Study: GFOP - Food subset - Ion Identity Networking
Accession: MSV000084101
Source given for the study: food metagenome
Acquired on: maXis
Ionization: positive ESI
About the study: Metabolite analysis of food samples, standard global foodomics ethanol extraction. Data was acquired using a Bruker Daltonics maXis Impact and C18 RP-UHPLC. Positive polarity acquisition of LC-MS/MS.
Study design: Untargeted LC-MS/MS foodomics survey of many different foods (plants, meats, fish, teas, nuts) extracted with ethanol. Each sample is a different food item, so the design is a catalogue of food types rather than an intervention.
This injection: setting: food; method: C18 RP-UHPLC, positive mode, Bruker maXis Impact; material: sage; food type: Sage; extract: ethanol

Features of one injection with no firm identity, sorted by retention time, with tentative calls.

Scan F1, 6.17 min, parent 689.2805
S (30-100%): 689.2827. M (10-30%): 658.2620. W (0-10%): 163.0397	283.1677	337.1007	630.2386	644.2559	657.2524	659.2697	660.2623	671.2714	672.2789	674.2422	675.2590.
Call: Neutral losses: CH2O to 659.2697, CH4O to 657.2524. Candidate ion formulas, none certain: C34H40F3N4O8+ (77% of fragment height); C36H44ClF2N2O7+ (77% of fragment height). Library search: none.

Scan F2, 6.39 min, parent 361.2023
S (30-100%): 231.1383 [C15H19O2+]. M (10-30%): 232.1423	315.1967 [C20H27O3+]. W (0-10%): 233.1532 [C15H21O2+]	316.2000.
Call: Tentative composition C21H29O5+.

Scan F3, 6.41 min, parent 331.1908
S (30-100%): 191.1068 [C12H15O2+]	231.1381 [C15H19O2+]	243.1380 [C16H19O2+]	268.0735	285.1851 [C19H25O2+]	296.0683	329.1022. M (10-30%): 149.0593 [C9H9O2+]	165.0906 [C10H13O2+]	189.0920 [C12H13O2+]	205.1225 [C13H17O2+]	215.1066 [C14H15O2+]	217.1223 [C14H17O2+]	225.1277 [C16H17O+]	286.1890	314.0784. W (0-10%): 133.1014 [C10H13+]	173.0599 [C11H9O2+]	192.1103	213.1274 [C15H17O+]	219.1392	229.1239	232.1423	242.1307	267.1743 [C19H23O+]	269.0774	297.0732	313.0719.
Call: Tentatively Carnosol, CC(C)c1cc2c(c(O)c1O)C13CCCC(C)(C)C1CC2OC3=O or a related isomer (C20H26O4, [M+H]+).
Candidates for C20H26O4 [M+H]+, with the chance of each: Carnosol, CC(C)c1cc2c(c(O)c1O)C13CCCC(C)(C)C1CC2OC3=O 35%; CC(C)c1cc(O)c2c(c1O)C1CC3C(C)(C)CCCC23C(=O)O1 13%; CC(C)c1cc2c(c(O)c1O)C13CCCC(C)(COC1=O)C3CC2 11%; CC(C)c1cc2c(c(O)c1O)C1(C(=O)O)CCCC3(C)CC31CC2 4%; other 37%

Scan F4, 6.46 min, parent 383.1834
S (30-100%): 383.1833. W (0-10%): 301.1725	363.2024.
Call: Tentative composition C21H28NaO5+. This scan alone may not settle the call.

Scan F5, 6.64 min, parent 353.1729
S (30-100%): 307.1677 [C19H24NaO2+]	353.1735 [precursor]. W (0-10%): 308.1682	309.1794	325.1857.
Call: Ion C20H26NaO4+, likely [M+Na]+ of C20H26O4; structure open.

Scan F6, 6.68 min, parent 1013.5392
S (30-100%): 353.1729 [C15H30O7P+]. M (10-30%): 354.1760	371.1830 [C15H32O8P+]	492.2528 [C30H36O6+•]	515.2554. W (0-10%): 285.1853	372.1866	469.2500 [C28H38O4P+]	469.7523	492.7542	515.7571	680.3464	680.8481	681.3489	683.3552	684.3586.
Call: A weak lead: LPG 18:3, C24H43O9P, [2M+H]+. Another ion of the same compound would help confirm this.

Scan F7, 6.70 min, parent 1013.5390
S (30-100%): 353.1731 [C15H30O7P+]. M (10-30%): 354.1761	371.1834 [C15H32O8P+]. W (0-10%): 372.1864	469.2508	492.2534	492.7551	515.2562	515.7575	680.3471	680.8488	683.3558	684.3583.
Call: A weak lead: LPG 18:3, C24H43O9P, [2M+H]+. Another ion of the same compound would help confirm this.

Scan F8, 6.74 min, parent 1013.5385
S (30-100%): 353.1729 [C15H30O7P+]. M (10-30%): 354.1761	371.1832 [C15H32O8P+]. W (0-10%): 355.1797	372.1868	683.3552	684.3585.
Call: A weak lead: LPG 18:3, C24H43O9P, [2M+H]+. Another ion of the same compound would help confirm this.

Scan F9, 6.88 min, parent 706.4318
S (30-100%): 345.2064 [C21H29O4+]	367.1884. M (10-30%): 299.2009 [C20H27O2+]	346.2094. W (0-10%): 300.2039	317.2117	368.1920	373.1851 [C18H29O8+]	373.6872	385.1982	536.2790	536.7803.
Call: Tentative composition C42H60NO8+. Another ion of the same compound would help confirm this.

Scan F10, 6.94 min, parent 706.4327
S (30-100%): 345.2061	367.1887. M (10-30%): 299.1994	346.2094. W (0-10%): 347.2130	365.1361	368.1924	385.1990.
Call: Tentative composition C42H60NO8+. Another ion of the same compound would help confirm this.

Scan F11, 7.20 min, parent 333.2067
S (30-100%): 149.0595 [C9H9O2+]	163.0760 [C10H11O2+]	175.0757 [C11H11O2+]	191.1067 [C12H15O2+]	245.1540 [C16H21O2+]. M (10-30%): 165.0909 [C10H13O2+]	189.0911 [C12H13O2+]	205.1229 [C13H17O2+]	217.1217 [C14H17O2+]	227.1433 [C16H19O+]	246.1568	287.2007 [C19H27O2+]. W (0-10%): 123.0433 [C7H7O2+]	131.0496	157.0648 [C11H9O+]	161.0601 [C10H9O2+]	164.0788	171.0806 [C12H11O+]	176.0790	192.1115	203.1064 [C13H15O2+]	215.1067 [C14H15O2+]	225.1279	231.1387 [C15H19O2+]	243.1376 [C16H19O2+]	267.1754	269.1897 [C19H25O+]	288.2018.
Call: [M+H]+ of C20H28O4; best candidate, uncertain: Carnosic acid, CC(C)c1cc2c(c(O)c1O)C1(C(=O)O)CCCC(C)(C)C1CC2. Likely class: Prenol lipids.
Candidates for C20H28O4 [M+H]+, with the chance of each: Carnosic acid, CC(C)c1cc2c(c(O)c1O)C1(C(=O)O)CCCC(C)(C)C1CC2 52%; CC(C)c1cc(O)c2c(c1O)CCC1C(C)(C)CCCC21C(=O)O 9%; CC(C)c1cc2c(c(O)c1O)C1(OC=O)CCCC(C)(C)C1CC2 9%; other 30%

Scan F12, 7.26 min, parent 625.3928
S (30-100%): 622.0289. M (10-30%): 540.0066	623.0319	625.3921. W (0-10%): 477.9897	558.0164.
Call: Tentative composition C34H57O10+. The call may need more than this one scan. Some main peaks are unassigned, so the spectrum may be mixed.

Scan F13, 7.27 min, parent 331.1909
S (30-100%): 149.0597 [C9H9O2+]	189.0920 [C12H13O2+]	191.1071 [C12H15O2+]	215.1073 [C14H15O2+]	219.1377 [C14H19O2+]	225.1259	231.1381 [C15H19O2+]	243.1375 [C16H19O2+]	267.1751 [C19H23O+]	285.1849 [C19H25O2+]	289.1445 [C17H21O4+]	331.1912 [precursor]. M (10-30%): 163.0760 [C10H11O2+]	165.0899	171.0820	173.0577	175.0768	177.0907 [C11H13O2+]	197.0933	203.1075 [C13H15O2+]	205.1239	213.1272 [C15H17O+]	217.1223 [C14H17O2+]	232.1405	244.1425	245.1531 [C16H21O2+]	286.1870	303.1982.
Call: Likely Carnosol, CC(C)c1cc2c(c(O)c1O)C13CCCC(C)(C)C1CC2OC3=O or a close isomer (C20H26O4, [M+H]+).
Candidates for C20H26O4 [M+H]+, with the chance of each: Carnosol, CC(C)c1cc2c(c(O)c1O)C13CCCC(C)(C)C1CC2OC3=O 28%; 15-Hydroxy-7-oxodehydroabietic acid, CC(C)(O)c1ccc2c(c1)C(=O)CC1C(C)(C(=O)O)CCCC21C 6%; CC(C)c1cc(O)c2c(c1O)C1CC3C(C)(C)CCCC23C(=O)O1 4%; other 62%

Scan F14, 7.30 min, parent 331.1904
S (30-100%): 149.0586	197.0974	205.1238	215.1070 [C14H15O2+]	217.1217 [C14H17O2+]	225.1276 [C16H17O+]	231.1390 [C15H19O2+]	243.1387 [C16H19O2+]	267.1747 [C19H23O+]	285.1864. M (10-30%): 163.0767	165.0917 [C10H13O2+]	173.0600 [C11H9O2+]	177.0906 [C11H13O2+]	187.0745 [C12H11O2+]	189.0905 [C12H13O2+]	191.1062 [C12H15O2+]	200.0808	203.1095	219.1367	229.1217 [C15H17O2+]	245.1546 [C16H21O2+]	268.0751	289.1421	331.1921 [precursor]. W (0-10%): 161.0590 [C10H9O2+]	244.1467	271.1721.
Call: Tentatively Carnosol, CC(C)c1cc2c(c(O)c1O)C13CCCC(C)(C)C1CC2OC3=O or a related isomer (C20H26O4, [M+H]+). Likely class: Prenol lipids.
Candidates for C20H26O4 [M+H]+, with the chance of each: Carnosol, CC(C)c1cc2c(c(O)c1O)C13CCCC(C)(C)C1CC2OC3=O 17%; CC(C)c1cc(O)c2c(c1O)C1CC3C(C)(C)CCCC23C(=O)O1 7%; CC(C)c1cc2c(c(O)c1O)C1C3CCC(C)(C)C1CC2OC3=O 6%; CC(C)c1cc2c(c(O)c1O)C13CCCC(C)(COC1=O)C3CC2 5%; CC(C)C1=CC(=O)C2=C(CCC3C(C)(C)CCCC23C(=O)O)C1=O 4%; other 61%

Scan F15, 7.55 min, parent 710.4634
S (30-100%): 301.2167 [C20H29O2+]	369.2044. M (10-30%): 302.2200. W (0-10%): 205.1227 [C13H17O2+]	219.1383 [C14H19O2+]	323.1984	347.2225 [C21H31O4+]	370.2072.
Call: Tentatively COc1c(C(C)C)cc2c(c1O)C1(C(=O)O)CCCC(C)(C)C1CC2 or a related isomer (C21H30O4, [2M+NH4]+). Likely class: Prenol lipids. Another ion of the same compound would help confirm this.
